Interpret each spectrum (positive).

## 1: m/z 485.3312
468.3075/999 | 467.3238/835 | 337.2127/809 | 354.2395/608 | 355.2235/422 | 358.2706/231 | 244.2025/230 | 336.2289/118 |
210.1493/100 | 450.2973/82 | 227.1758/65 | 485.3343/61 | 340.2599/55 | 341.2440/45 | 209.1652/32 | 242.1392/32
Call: No confident formula. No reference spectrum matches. RT 586 s.

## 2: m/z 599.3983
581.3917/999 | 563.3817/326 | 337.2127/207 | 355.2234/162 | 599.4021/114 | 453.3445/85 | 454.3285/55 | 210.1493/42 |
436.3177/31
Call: No confident formula. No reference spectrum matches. RT 596 s.

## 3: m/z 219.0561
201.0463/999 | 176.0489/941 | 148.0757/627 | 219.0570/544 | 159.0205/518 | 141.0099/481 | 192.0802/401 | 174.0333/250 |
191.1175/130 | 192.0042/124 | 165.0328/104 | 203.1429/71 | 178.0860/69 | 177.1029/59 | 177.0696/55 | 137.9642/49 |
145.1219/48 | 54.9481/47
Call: No confident formula. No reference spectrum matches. RT 620 s.

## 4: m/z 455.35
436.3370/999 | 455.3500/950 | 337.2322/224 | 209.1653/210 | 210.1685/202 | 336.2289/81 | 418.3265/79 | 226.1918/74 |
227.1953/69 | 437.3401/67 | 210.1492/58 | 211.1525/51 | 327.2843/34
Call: Ion formula probably C24H45N4O4+. What was isolated is the M+2 isotope of that ion. RT 621 s.

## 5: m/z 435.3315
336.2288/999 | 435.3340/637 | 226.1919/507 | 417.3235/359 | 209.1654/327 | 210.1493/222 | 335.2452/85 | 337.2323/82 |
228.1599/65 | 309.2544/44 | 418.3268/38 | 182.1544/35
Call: No confident formula. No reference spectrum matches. RT 622 s.

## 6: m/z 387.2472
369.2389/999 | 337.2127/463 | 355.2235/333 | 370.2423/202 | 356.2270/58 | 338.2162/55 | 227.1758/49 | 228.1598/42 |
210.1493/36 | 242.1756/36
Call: No confident formula. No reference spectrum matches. RT 627 s.

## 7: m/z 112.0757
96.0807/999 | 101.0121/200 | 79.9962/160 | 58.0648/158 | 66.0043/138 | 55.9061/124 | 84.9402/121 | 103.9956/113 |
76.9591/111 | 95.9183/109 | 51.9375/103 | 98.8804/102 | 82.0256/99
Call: Low-mass fragments fit 96.0807 C6H10N+, 58.0648 C3H8N+. No confident formula. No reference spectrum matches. RT 636 s.

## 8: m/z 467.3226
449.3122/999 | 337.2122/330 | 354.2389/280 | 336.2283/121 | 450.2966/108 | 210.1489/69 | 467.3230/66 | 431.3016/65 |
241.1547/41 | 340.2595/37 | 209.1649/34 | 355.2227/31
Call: No confident formula. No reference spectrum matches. RT 641 s.

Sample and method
Source given for the study: environmental samples
MS platform: LTQ Orbitrap Velos Pro
Sample metadata: material: stream water; health: hydraulic fracturing unimpacted; time: day 21; microcosm type: abiotic; treatment: DBNPA biocide; setting: West Elk stream
Dataset: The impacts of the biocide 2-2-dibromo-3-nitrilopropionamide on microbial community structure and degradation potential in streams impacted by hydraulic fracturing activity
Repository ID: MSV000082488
